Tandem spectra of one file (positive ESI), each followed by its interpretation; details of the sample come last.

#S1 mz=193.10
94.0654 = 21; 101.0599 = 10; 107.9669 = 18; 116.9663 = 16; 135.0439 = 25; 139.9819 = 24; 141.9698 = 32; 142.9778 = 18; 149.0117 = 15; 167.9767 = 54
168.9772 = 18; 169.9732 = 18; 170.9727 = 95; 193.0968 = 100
Low-mass fragments fit 101.0599 C5H9O2+. No confident formula. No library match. tR 4.7 min.

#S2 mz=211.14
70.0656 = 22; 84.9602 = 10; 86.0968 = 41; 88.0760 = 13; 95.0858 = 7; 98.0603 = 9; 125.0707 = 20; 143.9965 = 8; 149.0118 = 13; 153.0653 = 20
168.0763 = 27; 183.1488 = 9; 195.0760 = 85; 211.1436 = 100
No confident formula. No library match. tR 4.7 min.

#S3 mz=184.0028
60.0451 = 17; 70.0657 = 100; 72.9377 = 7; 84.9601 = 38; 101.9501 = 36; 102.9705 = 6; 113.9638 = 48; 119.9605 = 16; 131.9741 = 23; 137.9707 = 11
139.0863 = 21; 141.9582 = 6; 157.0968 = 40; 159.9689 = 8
Likely inorganic or metal-containing ion. Estimated probability 0.80. tR 4.7 min.

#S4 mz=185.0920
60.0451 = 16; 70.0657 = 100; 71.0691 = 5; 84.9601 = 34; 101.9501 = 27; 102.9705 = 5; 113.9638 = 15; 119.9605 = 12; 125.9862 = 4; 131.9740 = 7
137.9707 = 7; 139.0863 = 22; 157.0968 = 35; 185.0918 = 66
Low-mass fragments fit 70.0657 C4H8N+, 60.0451 C2H6NO+. Possible markers: 70.0657 (proline immonium). No confident formula. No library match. tR 4.7 min.

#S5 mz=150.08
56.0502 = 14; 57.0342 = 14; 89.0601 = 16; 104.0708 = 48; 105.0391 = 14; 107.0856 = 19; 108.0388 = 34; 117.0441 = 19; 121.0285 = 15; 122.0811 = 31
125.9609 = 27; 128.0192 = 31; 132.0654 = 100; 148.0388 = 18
No confident formula. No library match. tR 4.7 min.

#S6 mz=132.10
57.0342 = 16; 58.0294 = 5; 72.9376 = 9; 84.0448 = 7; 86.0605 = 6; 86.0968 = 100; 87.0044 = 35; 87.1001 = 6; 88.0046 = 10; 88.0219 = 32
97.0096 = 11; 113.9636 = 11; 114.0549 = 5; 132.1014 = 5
Low-mass fragments fit 86.0605 C4H8NO+, 58.0294 C2H4NO+. No confident formula. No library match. tR 4.7 min.

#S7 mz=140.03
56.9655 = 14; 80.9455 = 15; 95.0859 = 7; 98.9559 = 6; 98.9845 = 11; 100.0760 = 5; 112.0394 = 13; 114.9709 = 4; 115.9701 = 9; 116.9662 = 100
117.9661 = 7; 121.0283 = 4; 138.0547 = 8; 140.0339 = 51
No confident formula. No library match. tR 4.8 min.

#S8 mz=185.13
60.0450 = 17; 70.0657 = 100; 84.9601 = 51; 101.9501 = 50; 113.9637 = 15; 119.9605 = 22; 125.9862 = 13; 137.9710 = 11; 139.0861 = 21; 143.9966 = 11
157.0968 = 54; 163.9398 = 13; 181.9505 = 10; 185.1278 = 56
Low-mass fragments fit 70.0657 C4H8N+, 60.0450 C2H6NO+. Possible markers: 70.0657 (proline immonium). No confident formula. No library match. tR 4.8 min.

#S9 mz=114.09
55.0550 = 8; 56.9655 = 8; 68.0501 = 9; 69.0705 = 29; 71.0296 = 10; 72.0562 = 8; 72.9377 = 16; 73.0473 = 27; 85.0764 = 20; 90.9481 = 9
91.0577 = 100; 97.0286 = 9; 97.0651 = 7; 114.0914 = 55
Low-mass fragments fit 97.0651 C6H9O+, 85.0764 C4H9N2+, 72.0562 C2H6N3+, 69.0705 C5H9+, 68.0501 C4H6N+. No confident formula. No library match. tR 4.8 min.

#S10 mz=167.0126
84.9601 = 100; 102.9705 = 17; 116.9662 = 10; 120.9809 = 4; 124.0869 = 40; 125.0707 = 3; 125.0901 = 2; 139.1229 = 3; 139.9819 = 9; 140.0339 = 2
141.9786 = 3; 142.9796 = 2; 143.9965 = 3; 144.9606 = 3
Likely inorganic or metal-containing ion. Estimated probability 0.80. tR 4.8 min.

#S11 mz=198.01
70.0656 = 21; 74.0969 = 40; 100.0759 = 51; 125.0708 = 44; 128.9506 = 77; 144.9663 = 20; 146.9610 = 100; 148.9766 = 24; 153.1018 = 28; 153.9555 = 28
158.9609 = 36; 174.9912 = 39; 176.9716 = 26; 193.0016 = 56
Likely metal adduct ion. Estimated probability 0.55. tR 4.8 min.

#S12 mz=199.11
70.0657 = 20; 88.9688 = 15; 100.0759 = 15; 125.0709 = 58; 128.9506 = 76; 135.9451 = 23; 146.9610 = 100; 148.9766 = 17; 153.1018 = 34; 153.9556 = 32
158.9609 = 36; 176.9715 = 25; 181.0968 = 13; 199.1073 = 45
Low-mass fragments fit 70.0657 C4H8N+. Possible markers: 70.0657 (proline immonium). No confident formula. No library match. tR 4.8 min.

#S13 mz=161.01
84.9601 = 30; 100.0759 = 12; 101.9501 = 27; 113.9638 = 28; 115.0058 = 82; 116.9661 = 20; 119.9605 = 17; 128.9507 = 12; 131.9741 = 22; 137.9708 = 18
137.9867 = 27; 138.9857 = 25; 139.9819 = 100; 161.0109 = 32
Likely inorganic or metal-containing ion. Estimated probability 0.80. tR 4.8 min.

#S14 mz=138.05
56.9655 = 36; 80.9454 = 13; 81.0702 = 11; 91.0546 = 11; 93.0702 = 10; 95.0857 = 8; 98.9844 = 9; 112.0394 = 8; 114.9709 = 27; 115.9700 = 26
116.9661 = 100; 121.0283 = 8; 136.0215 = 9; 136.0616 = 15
Low-mass fragments fit 93.0702 C7H9+, 91.0546 C7H7+. No confident formula. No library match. tR 4.8 min.

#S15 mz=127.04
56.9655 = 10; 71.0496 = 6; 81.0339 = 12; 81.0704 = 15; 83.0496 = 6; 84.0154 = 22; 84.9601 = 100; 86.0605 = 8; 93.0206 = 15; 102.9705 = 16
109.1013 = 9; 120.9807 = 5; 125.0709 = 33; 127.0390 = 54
Low-mass fragments fit 83.0496 C5H7O+, 81.0339 C5H5O+, 71.0496 C4H7O+. No confident formula. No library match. tR 4.9 min.

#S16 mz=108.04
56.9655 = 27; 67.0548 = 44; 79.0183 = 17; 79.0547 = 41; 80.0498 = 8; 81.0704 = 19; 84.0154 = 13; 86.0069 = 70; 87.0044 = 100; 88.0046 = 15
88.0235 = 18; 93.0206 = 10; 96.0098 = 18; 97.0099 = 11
No confident formula. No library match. tR 4.9 min.

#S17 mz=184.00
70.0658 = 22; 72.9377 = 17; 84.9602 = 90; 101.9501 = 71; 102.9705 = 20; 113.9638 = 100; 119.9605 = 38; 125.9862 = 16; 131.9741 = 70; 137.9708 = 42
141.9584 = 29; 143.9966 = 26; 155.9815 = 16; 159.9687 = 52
Likely inorganic or metal-containing ion. Estimated probability 0.80. tR 4.9 min.

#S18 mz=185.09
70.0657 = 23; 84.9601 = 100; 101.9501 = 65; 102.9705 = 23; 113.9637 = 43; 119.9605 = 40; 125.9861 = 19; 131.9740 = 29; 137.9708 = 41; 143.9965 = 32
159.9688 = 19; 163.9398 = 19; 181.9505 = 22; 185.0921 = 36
Low-mass fragments fit 70.0657 C4H8N+. Possible markers: 70.0657 (proline immonium). No confident formula. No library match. tR 4.9 min.

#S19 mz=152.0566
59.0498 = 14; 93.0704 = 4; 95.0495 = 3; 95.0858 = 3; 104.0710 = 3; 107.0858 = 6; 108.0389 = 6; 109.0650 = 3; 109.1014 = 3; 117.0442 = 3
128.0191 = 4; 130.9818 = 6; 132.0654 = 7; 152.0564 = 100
Low-mass fragments fit 104.0710 C4H10NO2+, 95.0495 C6H7O+. No confident formula. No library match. tR 4.9 min.

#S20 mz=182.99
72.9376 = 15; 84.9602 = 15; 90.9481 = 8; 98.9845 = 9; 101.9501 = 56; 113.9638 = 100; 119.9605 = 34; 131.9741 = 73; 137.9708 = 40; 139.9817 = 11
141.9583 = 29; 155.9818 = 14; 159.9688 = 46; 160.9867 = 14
Likely inorganic or metal-containing ion. Estimated probability 0.80. tR 4.9 min.

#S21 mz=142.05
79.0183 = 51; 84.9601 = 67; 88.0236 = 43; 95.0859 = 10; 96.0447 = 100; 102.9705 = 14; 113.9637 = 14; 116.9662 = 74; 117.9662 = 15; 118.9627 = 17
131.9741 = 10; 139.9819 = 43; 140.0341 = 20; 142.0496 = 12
Low-mass fragments fit 140.0341 C6H6NO3+, 96.0447 C5H6NO+, 79.0183 C5H3O+. No confident formula. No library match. tR 5.0 min.

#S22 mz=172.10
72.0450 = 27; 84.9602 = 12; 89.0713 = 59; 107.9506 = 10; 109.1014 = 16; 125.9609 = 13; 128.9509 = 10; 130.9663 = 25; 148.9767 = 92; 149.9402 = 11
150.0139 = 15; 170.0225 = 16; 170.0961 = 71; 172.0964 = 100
Low-mass fragments fit 109.1014 C8H13+. No confident formula. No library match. tR 5.0 min.

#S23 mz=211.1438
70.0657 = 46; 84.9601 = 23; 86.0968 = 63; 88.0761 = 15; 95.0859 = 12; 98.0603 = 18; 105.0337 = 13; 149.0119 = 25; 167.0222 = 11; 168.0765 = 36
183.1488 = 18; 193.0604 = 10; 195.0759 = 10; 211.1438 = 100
Low-mass fragments fit 98.0603 C5H8NO+, 95.0859 C7H11+, 88.0761 C4H10NO+, 86.0968 C5H12N+, 70.0657 C4H8N+. Possible markers: 86.0968 (leucine or isoleucine immonium), 70.0657 (proline immonium). No confident formula. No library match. tR 5.0 min.

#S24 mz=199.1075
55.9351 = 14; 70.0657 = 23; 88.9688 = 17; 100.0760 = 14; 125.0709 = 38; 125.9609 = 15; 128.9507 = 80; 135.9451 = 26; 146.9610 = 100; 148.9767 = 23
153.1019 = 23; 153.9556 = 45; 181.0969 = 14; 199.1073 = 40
Low-mass fragments fit 125.0709 C6H9N2O+, 100.0760 C5H10NO+, 70.0657 C4H8N+. Possible markers: 70.0657 (proline immonium). No confident formula. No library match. tR 5.0 min.

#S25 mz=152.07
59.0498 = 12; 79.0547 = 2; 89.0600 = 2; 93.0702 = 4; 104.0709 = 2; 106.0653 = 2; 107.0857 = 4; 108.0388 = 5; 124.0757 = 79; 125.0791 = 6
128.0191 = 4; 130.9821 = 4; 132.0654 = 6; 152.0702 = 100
Low-mass fragments fit 132.0654 C5H10NO3+, 124.0757 C7H10NO+, 59.0498 C3H7O+. No confident formula. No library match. tR 5.0 min.

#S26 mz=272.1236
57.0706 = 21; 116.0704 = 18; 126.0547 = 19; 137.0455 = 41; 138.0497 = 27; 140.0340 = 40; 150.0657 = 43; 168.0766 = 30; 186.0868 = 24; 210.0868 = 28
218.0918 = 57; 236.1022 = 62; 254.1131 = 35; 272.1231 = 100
Low-mass fragments fit 116.0704 C5H10NO2+. No confident formula. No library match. tR 5.0 min.

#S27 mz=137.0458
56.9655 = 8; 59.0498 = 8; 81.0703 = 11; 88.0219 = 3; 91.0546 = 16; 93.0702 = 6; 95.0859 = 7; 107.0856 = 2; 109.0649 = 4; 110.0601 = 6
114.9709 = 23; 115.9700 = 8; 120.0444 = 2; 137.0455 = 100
Low-mass fragments fit 91.0546 C7H7+, 59.0498 C3H7O+. Possible markers: 91.0546 (benzyl or tropylium). No confident formula. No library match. tR 5.0 min.

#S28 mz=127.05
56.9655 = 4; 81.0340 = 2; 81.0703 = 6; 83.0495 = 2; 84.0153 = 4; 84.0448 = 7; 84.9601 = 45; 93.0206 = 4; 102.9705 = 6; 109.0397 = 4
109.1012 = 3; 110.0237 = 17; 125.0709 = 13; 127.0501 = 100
Low-mass fragments fit 110.0237 C5H4NO2+, 109.0397 C5H5N2O+, 84.0448 C4H6NO+, 83.0495 C5H7O+, 81.0340 C5H5O+. No confident formula. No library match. tR 5.2 min.

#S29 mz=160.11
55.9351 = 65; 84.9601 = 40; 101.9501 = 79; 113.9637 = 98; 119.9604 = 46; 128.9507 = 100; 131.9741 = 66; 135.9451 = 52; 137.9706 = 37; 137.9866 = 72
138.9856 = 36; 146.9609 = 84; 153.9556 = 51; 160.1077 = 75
No confident formula. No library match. tR 5.2 min.

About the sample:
Organism: Nostoc punctiforme
Mass spectrometer: Q Exactive
Preparation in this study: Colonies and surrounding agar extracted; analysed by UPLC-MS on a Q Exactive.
Sample metadata: extract: colony and surrounding agar; strain: ATCC 29133 (PCC 73102); medium: BG11 agar (with nitrogen); genotype: pks2 knockout
Study: Nostoc punctiforme ATCC 29133
